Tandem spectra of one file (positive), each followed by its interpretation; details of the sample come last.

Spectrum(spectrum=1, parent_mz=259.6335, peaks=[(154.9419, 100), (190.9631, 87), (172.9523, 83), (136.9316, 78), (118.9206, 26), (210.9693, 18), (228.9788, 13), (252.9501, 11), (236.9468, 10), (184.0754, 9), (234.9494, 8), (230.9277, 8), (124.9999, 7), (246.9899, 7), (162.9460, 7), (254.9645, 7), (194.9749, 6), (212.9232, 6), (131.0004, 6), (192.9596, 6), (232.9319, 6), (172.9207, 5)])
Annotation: Likely inorganic or metal-containing ion. It comes off at 6.6 min.

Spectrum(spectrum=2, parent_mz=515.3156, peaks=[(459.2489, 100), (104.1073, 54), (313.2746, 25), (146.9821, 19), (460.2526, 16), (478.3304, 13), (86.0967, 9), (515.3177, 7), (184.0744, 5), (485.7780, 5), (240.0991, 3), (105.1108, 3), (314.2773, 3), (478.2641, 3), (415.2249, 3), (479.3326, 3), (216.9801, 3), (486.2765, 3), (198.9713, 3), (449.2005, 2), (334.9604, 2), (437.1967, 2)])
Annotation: Fragments with one fitting formula: 104.1073 C5H14NO+, 86.0967 C5H12N+. Possible markers: 104.1073 (choline). It comes off at 6.4 min.

Spectrum(spectrum=3, parent_mz=376.2643, peaks=[(145.1017, 100, "C11H13+"), (119.0857, 74, "C9H11+"), (159.1180, 72, "C12H15+"), (86.0603, 28, "C4H8NO+"), (131.0856, 22, "C10H11+"), (117.0701, 21, "C9H9+"), (376.2666, 15, "C26H34NO+ precursor"), (146.1045, 13), (185.1342, 11), (157.1024, 7, "C12H13+"), (129.0677, 6), (120.0898, 6), (171.1173, 5, "C13H15+"), (143.0886, 4), (331.2174, 4), (118.0720, 4), (91.0570, 4), (132.0906, 4), (290.9035, 3), (98.0580, 3), (230.1547, 3)])
Annotation: Ion formula probably C26H34NO+. It comes off at 7.5 min.

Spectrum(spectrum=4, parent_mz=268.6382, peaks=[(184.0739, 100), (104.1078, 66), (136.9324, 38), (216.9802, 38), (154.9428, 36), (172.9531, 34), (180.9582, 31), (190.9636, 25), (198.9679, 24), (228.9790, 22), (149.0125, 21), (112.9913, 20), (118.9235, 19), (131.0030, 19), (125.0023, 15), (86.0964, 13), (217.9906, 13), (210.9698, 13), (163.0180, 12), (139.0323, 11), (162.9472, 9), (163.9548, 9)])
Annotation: No annotation. It comes off at 6.5 min.

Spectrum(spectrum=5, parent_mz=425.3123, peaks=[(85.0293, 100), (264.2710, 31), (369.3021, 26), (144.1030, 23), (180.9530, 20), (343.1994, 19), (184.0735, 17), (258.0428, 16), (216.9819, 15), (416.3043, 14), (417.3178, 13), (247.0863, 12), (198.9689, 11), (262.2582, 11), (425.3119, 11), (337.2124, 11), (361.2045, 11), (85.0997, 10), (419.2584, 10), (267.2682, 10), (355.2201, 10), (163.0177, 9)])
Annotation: Fragments with one fitting formula: 144.1030 C7H14NO2+, 85.0293 C4H5O2+. It comes off at 7.4 min.

Spectrum(spectrum=6, parent_mz=540.4285, peaks=[(340.3218, 100, "C21H42NO2+"), (184.0751, 28), (341.3263, 27), (540.4243, 27, "C31H58NO6+ precursor"), (123.1175, 20, "C9H15+"), (283.2630, 20, "C18H35O2+"), (284.2664, 9), (366.3356, 9), (104.1066, 6, "C5H14NO+"), (124.1202, 5), (102.0920, 4, "C5H12NO+"), (341.2774, 4), (538.3883, 4), (342.3313, 4), (81.0688, 4), (300.2948, 3), (519.2953, 3)])
Annotation: C31H58NO6+; most likely C31H57NO6 as [M+H]+. No structure assigned. A better scan would help confirm this. It comes off at 7.3 min.
Candidates for C31H57NO6 [M+H]+, with the chance of each: CCCCCCCCCCCCCCCC(=O)OCCN1C(C)(C)CC(OC(=O)CCC(=O)O)CC1(C)C (in silico): 0.18 | something else: 0.82

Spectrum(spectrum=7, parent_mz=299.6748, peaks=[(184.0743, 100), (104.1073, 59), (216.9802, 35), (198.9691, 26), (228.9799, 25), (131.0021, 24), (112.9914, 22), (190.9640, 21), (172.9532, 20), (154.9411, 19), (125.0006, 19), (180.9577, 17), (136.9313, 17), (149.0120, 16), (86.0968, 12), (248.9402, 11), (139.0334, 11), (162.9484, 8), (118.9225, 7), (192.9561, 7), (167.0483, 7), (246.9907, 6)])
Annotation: Fragments with one fitting formula: 86.0968 C5H12N+. It comes off at 7.0 min.

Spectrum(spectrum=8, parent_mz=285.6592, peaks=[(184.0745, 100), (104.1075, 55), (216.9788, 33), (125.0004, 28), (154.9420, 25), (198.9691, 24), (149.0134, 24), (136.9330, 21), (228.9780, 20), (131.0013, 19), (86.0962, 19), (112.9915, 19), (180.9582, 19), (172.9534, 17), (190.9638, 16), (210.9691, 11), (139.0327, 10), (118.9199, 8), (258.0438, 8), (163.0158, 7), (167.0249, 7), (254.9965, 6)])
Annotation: Likely inorganic or metal-containing ion. A better scan would help confirm this. It comes off at 6.4 min.

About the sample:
Species: Mus musculus
Instrument: impact
Preparation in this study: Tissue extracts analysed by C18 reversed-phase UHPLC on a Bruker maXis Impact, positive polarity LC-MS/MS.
Sample metadata: treatment: Trichomonas colonization; method: C18 RP-UHPLC positive maXis Impact; material: vagina
Accession: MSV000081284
